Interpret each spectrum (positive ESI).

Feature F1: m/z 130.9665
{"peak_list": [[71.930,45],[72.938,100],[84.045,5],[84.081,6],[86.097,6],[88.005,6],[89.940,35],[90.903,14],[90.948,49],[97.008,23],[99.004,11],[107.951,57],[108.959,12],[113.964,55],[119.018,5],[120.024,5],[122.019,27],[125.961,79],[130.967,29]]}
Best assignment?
Likely inorganic or metal-containing ion. (p = 0.80). Eluted at 1.8 min.

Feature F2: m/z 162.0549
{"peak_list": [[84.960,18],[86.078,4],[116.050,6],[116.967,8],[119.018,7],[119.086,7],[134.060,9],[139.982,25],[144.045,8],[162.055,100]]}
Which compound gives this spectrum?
Ion formula probably C9H8NO2+. Eluted at 1.9 min.

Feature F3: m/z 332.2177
{"peak_list": [[72.081,16,"C4H10N+"],[72.978,6],[74.061,8,"C3H8NO+"],[91.906,7],[101.072,7,"C4H9N2O+"],[128.107,8,"C7H14NO+"],[129.103,8,"C6H13N2O+"],[135.055,7,"C7H7N2O+"],[160.111,7],[173.128,100,"C8H17N2O2+"],[193.882,7],[201.124,22,"C9H17N2O3+"]]}
What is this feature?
C15H30N3O5+; most likely C15H29N3O5 as [M+H]+. No structure assigned. (p = 0.98). Eluted at 2.0 min.
Possible structures for C15H29N3O5 [M+H]+ (probability): Thr-Val-Leu, CC(C)CC(NC(=O)C(NC(=O)C(N)C(C)O)C(C)C)C(=O)O 0.21; Thr-Val-Ile, CCC(C)C(NC(=O)C(NC(=O)C(N)C(C)O)C(C)C)C(=O)O 0.09; none of these 0.70

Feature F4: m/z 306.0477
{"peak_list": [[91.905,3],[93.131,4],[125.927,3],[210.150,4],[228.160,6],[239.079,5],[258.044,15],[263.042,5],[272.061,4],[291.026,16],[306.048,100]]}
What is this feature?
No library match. No confident formula. Precursor loses H2S to 272.061, HNCO to 263.042, CH4S to 258.044. Eluted at 2.3 min.

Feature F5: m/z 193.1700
{"peak_list": [[58.066,6,"C3H8N+"],[71.086,16,"C5H11+"],[123.092,95,"C7H11N2+ loss of C5H10"],[124.095,4],[133.101,12,"C10H13+ loss of C2H8N2"],[135.044,18],[147.063,5],[193.170,100,"C12H21N2+ precursor"]]}
Annotation?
Ion formula probably C12H21N2+. (p = 0.88). Eluted at 2.3 min.

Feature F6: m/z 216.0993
{"peak_list": [[57.048,4],[62.050,6],[72.081,23,"C4H10N+"],[79.102,5],[84.960,6],[86.097,5,"C5H12N+"],[146.118,6],[157.026,100,"C8H6NaO2+ loss of C3H9N"],[178.956,5],[216.099,10,"C11H15NNaO2+ precursor"]]}
Which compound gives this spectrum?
Ion formula probably C11H15NNaO2+. This scan alone may not settle the call. (p = 0.89). Eluted at 2.0 min.

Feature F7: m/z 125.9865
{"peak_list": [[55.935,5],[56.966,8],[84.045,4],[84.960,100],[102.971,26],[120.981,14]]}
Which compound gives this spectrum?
Likely calcium adduct ion: CaC3H4NO2+. (p = 0.65). Eluted at 2.2 min.

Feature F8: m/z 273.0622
{"peak_list": [[74.950,5],[84.081,5],[86.097,6],[114.056,8],[202.062,18,"C10H8N3O2+ loss of C2HNO2"],[246.051,38,"C11H8N3O4+ loss of HCN"],[273.062,100,"C12H9N4O4+ precursor"]]}
Best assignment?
Ion formula probably C12H9N4O4+. This scan alone may not settle the call. (p = 0.76). Eluted at 2.2 min.
Possible structures for C12H8N4O4 [M+H]+ (probability): 10-methyl-2,4-dioxobenzo[g]pteridine-7-carboxylic acid, Cn1c2nc(=O)[nH]c(=O)c-2nc2cc(C(=O)O)ccc21 0.07; 8-methyl-2,4-dioxo-1H-benzo[g]pteridine-7-carboxylic acid, Cc1cc2nc3[nH]c(=O)[nH]c(=O)c3nc2cc1C(=O)O 0.04; 7-methyl-2,4-dioxo-1H-benzo[g]pteridine-8-carboxylic acid, Cc1cc2nc3c(=O)[nH]c(=O)[nH]c3nc2cc1C(=O)O 0.03; none of these 0.86

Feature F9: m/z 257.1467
{"peak_list": [[140.068,100,"C5H11NNaO2+"],[141.072,5],[257.148,11,"C10H22N2NaO4+ precursor"]]}
Annotation?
Composition C10H22N2NaO4+; not identified further. This scan alone may not settle the call. (p = 0.94). Eluted at 2.3 min.

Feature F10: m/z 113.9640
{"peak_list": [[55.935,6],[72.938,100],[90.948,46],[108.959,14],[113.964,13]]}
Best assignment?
Likely inorganic or metal-containing ion. (p = 0.80). Eluted at 2.2 min.

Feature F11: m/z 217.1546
{"peak_list": [[54.953,4],[55.055,5,"C4H7+"],[72.081,100,"C4H10N+"],[83.870,5],[84.975,5],[86.097,9,"C5H12N+"],[91.903,10],[115.111,5],[157.027,14]]}
What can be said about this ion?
C10H21N2O3+; most likely C10H20N2O3 as [M+H]+. No structure assigned. Class: Carboxylic acids and derivatives. This scan alone may not settle the call. (p = 0.91). Eluted at 1.9 min.

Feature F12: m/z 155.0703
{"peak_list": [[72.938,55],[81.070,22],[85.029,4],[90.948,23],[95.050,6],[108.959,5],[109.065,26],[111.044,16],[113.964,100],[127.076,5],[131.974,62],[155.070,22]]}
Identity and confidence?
Composition C8H11O3+; not identified further. Much of the strong signal is not assigned to this ion. Eluted at 2.1 min.

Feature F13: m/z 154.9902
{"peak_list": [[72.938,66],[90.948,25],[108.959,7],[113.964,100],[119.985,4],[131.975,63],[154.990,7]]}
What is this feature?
Likely inorganic or metal-containing ion. (p = 0.80). Eluted at 1.9 min.

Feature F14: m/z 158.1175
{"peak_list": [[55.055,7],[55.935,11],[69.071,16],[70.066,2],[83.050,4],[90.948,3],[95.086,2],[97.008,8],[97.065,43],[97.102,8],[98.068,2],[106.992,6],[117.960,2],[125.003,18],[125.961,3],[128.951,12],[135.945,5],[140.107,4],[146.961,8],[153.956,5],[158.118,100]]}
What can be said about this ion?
Composition C8H16NO2+; not identified further. This scan alone may not settle the call. Eluted at 2.0 min.

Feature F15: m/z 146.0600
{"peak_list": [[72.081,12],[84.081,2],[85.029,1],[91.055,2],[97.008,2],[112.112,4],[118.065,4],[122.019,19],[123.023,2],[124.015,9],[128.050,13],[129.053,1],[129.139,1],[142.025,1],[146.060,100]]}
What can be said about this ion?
Composition C9H8NO+; not identified further. Eluted at 2.3 min.

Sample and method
Species: Rattus norvegicus
Mass spectrometer: Q Exactive
Study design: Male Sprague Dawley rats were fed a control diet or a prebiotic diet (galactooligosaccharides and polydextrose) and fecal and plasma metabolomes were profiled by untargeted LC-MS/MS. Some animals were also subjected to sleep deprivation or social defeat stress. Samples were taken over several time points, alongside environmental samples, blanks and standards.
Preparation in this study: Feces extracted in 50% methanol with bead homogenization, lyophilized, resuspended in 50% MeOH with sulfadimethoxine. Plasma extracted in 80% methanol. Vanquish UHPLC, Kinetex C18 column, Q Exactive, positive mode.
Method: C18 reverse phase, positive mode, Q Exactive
Time: time point 3
Sleep: ad libitum
Treatment: prebiotic diet (GOS and polydextrose)
Latitude and longitude as deposited: 42.06 N, 87.67 W
Material: feces
Extract: methanol-water methanol-water (1:1)
Strain: Sprague Dawley
Study: ONR Primary - Stool and Plasma
Accession: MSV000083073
